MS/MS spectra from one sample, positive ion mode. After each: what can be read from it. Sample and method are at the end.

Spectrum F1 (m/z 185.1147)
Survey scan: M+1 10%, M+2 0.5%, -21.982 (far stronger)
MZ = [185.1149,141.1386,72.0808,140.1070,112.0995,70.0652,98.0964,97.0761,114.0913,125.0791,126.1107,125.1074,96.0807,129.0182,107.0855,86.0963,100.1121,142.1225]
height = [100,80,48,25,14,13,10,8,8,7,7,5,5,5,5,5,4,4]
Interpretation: Small ions: 140.1070 C8H14NO+, 125.1074 C7H13N2+, 114.0913 C6H12NO+. It comes off at 754 s.

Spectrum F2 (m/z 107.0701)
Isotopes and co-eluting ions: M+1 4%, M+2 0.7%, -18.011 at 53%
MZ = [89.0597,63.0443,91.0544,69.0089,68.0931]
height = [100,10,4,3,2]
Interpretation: [M+H]+ of C4H10O3; a weak lead is Diethylene glycol, OCCOCCO or something close to it. Likely class: Organooxygen compounds. It comes off at 744 s.
Peak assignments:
89.0597 = C4H9O2+
63.0443 = C2H7O2+
Chance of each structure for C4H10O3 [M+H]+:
Diethylene glycol, OCCOCCO (47%)
not listed (53%)

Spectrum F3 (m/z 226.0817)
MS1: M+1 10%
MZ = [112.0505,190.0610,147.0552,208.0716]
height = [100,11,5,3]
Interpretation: [M+H]+ of C9H11N3O4; best candidate, uncertain: Ancitabine, N=c1ccn2c(n1)OC1C(O)C(CO)OC12. It comes off at 739 s.
Peak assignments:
190.0610 = C9H8N3O2+
147.0552 = C8H7N2O+
112.0505 = C4H6N3O+
Chance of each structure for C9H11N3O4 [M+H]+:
Ancitabine, N=c1ccn2c(n1)OC1C(O)C(CO)OC12 (60%)
3'-deoxy-3',4'-didehydro-cytidine, Nc1ccn(C2OC(CO)=CC2O)c(=O)n1 (8%)
N=c1ccn2c(n1)OCC1C(O)C(O)OC12 (8%)
N=c1ccn2c(n1)OC1C(CO)C(O)OC12 (7%)
not listed (17%)

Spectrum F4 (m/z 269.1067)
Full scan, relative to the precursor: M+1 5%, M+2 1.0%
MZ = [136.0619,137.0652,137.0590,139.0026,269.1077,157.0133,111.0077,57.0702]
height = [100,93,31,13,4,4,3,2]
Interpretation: Likely Adenosine, Nc1ncnc2c1ncn2C1OC(CO)C(O)C1O or a close isomer (C10H13N5O4, [M+H]+). What was isolated is the M+1 isotope of that ion. It comes off at 746 s.

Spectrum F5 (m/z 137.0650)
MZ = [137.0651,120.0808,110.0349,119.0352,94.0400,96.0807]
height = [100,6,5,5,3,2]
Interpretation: Tentative composition C5H6N5+. What was isolated is the M+1 isotope of that ion. The spectrum may be mixed. It comes off at 740 s.

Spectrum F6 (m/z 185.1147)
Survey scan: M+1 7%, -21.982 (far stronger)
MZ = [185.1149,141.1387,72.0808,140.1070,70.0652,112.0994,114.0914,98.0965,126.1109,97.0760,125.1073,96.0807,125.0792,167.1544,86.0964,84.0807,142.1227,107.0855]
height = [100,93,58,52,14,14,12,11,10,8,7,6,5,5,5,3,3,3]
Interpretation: Small ions: 140.1070 C8H14NO+, 125.1073 C7H13N2+, 114.0914 C6H12NO+. It comes off at 747 s.

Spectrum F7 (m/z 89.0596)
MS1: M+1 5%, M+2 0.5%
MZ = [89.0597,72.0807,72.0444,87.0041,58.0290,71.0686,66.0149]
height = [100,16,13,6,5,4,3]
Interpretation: Composition C4H9O2+; not identified further. Another ion of the same compound would help confirm this. It comes off at 739 s.

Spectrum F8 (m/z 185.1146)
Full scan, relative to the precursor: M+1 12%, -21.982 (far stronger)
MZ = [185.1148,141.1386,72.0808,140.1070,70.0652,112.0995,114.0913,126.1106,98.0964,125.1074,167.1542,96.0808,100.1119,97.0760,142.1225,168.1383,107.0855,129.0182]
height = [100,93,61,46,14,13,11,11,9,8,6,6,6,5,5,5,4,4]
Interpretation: Small ions: 140.1070 C8H14NO+, 125.1074 C7H13N2+, 114.0913 C6H12NO+. It comes off at 740 s.

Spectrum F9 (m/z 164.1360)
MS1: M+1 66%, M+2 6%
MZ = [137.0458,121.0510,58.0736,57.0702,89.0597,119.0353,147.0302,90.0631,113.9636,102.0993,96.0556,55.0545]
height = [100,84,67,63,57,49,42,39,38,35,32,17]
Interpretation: Unassigned. It comes off at 742 s.

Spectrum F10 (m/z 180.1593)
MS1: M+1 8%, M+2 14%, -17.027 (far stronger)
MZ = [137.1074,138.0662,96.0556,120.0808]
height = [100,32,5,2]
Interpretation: Unassigned. It comes off at 756 s.

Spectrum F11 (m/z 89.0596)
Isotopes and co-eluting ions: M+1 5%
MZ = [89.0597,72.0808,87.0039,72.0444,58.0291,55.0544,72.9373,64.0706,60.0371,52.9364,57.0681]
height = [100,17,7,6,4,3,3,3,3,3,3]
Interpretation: Tentative composition C4H9O2+. May be an in-source fragment. It comes off at 732 s.

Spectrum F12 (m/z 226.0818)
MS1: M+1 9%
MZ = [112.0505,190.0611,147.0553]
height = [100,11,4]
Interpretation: [M+H]+ of C9H11N3O4; best candidate, uncertain: Ancitabine, N=c1ccn2c(n1)OC1C(O)C(CO)OC12. It comes off at 733 s.
Peak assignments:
190.0611 = C9H8N3O2+
147.0553 = C8H7N2O+
112.0505 = C4H6N3O+
Chance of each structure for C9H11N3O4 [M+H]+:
Ancitabine, N=c1ccn2c(n1)OC1C(O)C(CO)OC12 (60%)
3'-deoxy-3',4'-didehydro-cytidine, Nc1ccn(C2OC(CO)=CC2O)c(=O)n1 (8%)
N=c1ccn2c(n1)OCC1C(O)C(O)OC12 (8%)
N=c1ccn2c(n1)OC1C(CO)C(O)OC12 (7%)
not listed (17%)

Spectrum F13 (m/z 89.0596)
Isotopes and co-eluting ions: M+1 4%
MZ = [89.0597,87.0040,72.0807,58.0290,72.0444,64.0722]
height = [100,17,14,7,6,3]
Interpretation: Tentative composition C4H9O2+. It comes off at 760 s.

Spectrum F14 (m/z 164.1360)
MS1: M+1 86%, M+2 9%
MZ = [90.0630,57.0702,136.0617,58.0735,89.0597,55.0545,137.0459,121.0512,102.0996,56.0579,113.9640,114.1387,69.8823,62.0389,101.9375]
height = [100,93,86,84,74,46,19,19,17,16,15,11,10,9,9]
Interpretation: Unknown. It comes off at 735 s.

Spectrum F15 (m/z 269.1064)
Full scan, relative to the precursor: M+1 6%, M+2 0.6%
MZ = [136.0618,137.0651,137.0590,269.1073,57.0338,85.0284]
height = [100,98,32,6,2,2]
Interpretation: Likely Adenosine, Nc1ncnc2c1ncn2C1OC(CO)C(O)C1O (C10H13N5O4, [M+H]+). What was isolated is the M+1 isotope of that ion. It comes off at 739 s.

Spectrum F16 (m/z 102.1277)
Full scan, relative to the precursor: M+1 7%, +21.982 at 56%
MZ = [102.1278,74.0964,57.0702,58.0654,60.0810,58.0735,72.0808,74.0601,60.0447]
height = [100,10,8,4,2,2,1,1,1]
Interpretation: Ion C6H16N+, likely [M+H]+ of C6H15N; structure open. It comes off at 750 s.
Peak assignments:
102.1278 = precursor
74.0964 = C4H12N+
72.0808 = C4H10N+
60.0810 = C3H10N+
58.0654 = C3H8N+
57.0702 = C4H9+
Chance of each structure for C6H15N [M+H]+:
Triethylamine, CCN(CC)CC (46%)
N,N-dimethylbutylamine, CCCCN(C)C (10%)
not listed (44%)

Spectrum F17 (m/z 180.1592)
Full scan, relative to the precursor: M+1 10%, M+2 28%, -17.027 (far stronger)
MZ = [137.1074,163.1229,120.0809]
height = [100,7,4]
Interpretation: Unknown. It comes off at 735 s.

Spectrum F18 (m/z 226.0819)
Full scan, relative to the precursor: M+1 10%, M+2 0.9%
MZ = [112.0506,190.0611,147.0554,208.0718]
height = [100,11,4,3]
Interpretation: [M+H]+ of C9H11N3O4; best candidate, uncertain: Ancitabine, N=c1ccn2c(n1)OC1C(O)C(CO)OC12. It comes off at 746 s.
Peak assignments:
190.0611 = C9H8N3O2+
147.0554 = C8H7N2O+
112.0506 = C4H6N3O+
Chance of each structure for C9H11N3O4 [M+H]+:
Ancitabine, N=c1ccn2c(n1)OC1C(O)C(CO)OC12 (60%)
3'-deoxy-3',4'-didehydro-cytidine, Nc1ccn(C2OC(CO)=CC2O)c(=O)n1 (8%)
N=c1ccn2c(n1)OCC1C(O)C(O)OC12 (8%)
N=c1ccn2c(n1)OC1C(CO)C(O)OC12 (7%)
not listed (17%)

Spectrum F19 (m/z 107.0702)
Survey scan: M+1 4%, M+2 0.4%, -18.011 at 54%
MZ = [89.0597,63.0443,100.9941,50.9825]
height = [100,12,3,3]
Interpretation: Ion C4H11O3+, likely [M+H]+ of C4H10O3; structure open. It comes off at 751 s.
Peak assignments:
89.0597 = C4H9O2+
63.0443 = C2H7O2+
Chance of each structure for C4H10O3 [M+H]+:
Diethylene glycol, OCCOCCO (41%)
1,2,4-Butanetriol, OCCC(O)CO (18%)
1-Deoxy-threitol, CC(O)C(O)CO (8%)
not listed (33%)

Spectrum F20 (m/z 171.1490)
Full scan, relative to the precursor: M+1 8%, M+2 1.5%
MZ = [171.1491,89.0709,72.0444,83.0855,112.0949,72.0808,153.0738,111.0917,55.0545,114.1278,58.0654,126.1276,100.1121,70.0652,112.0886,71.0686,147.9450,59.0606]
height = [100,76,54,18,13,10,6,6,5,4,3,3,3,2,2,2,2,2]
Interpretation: Ion C9H19N2O+, likely [M+H]+ of C9H18N2O; structure open. It comes off at 757 s.
Peak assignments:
171.1491 = precursor
114.1278 = C7H16N+
111.0917 = C6H11N2+
89.0709 = C3H9N2O+
83.0855 = C6H11+
72.0808 = C4H10N+
72.0444 = C3H6NO+
55.0545 = C4H7+
Chance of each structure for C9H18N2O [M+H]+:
3-Cyclohexyl-1,1-dimethylurea, CN(C)C(=O)NC1CCCCC1 (28%)
not listed (72%)

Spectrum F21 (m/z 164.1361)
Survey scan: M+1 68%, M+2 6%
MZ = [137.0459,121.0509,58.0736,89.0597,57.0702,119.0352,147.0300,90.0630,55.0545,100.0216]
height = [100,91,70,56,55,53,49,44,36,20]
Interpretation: Unknown. It comes off at 756 s.

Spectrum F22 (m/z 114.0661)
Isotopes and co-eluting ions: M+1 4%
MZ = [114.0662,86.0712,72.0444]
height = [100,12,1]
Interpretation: Ion C4H8N3O+, likely [M+H]+ of C4H7N3O; structure open. It comes off at 741 s.
Peak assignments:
114.0662 = precursor
86.0712 = C3H8N3+
72.0444 = C3H6NO+
Chance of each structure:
Creatinine, CN1CC(=O)NC1=N as [M+H]+ (30%)
Creatine, CN(CC(=O)O)C(=N)N as [M+H-H2O]+ (18%)
Cc1[nH]c(N)nc1O as [M+H]+ (in silico) (6%)
not listed (46%)

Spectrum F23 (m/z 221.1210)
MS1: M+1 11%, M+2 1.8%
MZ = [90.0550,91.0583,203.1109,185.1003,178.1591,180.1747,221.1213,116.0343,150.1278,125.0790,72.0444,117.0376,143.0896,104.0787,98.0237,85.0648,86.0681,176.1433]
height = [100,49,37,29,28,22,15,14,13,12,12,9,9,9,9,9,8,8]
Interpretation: Composition C9H18NO5+; not identified further. What was isolated is the M+1 isotope of that ion. It comes off at 752 s.

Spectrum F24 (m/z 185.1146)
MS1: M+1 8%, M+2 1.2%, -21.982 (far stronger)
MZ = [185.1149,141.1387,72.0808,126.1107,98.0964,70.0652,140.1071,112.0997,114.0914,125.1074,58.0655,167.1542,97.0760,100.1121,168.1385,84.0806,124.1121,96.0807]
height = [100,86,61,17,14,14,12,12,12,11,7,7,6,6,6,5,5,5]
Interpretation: Small ions: 140.1071 C8H14NO+, 125.1074 C7H13N2+, 114.0914 C6H12NO+. It comes off at 733 s.

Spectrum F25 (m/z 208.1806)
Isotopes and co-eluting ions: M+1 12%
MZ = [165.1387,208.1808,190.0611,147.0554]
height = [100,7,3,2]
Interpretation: Tentative composition C12H22N3+. It comes off at 747 s.
Peak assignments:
208.1808 = precursor
165.1387 = C10H17N2+

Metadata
Species: Mus musculus
Mass spectrometer: Thermo Exactive Plus Orbitrap
Method: HILIC, positive mode
Time: 9 h
Genotype: wild type
Treatment: LPS
Material: bone marrow-derived macrophages
Run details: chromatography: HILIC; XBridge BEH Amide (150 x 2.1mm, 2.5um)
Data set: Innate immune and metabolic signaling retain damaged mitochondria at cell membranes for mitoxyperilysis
